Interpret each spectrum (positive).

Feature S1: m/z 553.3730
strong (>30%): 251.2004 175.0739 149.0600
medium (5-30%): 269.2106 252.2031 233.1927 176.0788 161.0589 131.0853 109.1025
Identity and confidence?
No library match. Formula: undetermined. Low-mass fragments fit 131.0853 C10H11+. Retention time: 349 s.

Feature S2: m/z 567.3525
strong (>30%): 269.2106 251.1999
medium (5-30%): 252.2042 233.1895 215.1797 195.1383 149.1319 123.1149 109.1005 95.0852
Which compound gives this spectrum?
Ion formula probably C31H51O9+. (p = 0.69). Retention time: 325 s.
Possible structures for C31H50O9 [M+H]+ (probability): CC1(CO)C2CC3(C(C=O)CCC13)C(OC(=O)CCCCCCCC(O)C(O)CCCCCCO)C=C2C(=O)O (0.18) | other (0.82)
Assigned peaks: 95.0852 = C7H11+ | 109.1005 = C8H13+ | 149.1319 = C11H17+ | 195.1383 = C12H19O2+ | 215.1797 = C16H23+ | 233.1895 = C16H25O+ | 251.1999 = C16H27O2+ | 269.2106 = C16H29O3+

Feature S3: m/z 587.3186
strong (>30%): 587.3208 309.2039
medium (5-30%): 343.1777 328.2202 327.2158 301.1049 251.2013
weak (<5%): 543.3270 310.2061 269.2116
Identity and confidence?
Ion formula probably C31H48NaO9+. This ion alone may not settle the call. (p = 0.84). Retention time: 347 s.
Assigned peaks: 251.2013 = C16H27O2+ | 269.2116 = C16H29O3+ | 543.3270 = C30H48NaO7+ (loss of CO2) | 587.3208 = precursor

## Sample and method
Source given for the study: food metagenome
Instrument: maXis
Extract: ethanol-water
Method: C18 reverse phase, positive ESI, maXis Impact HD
Material: food
Dataset: GFOP - Food - Plate1-26;28
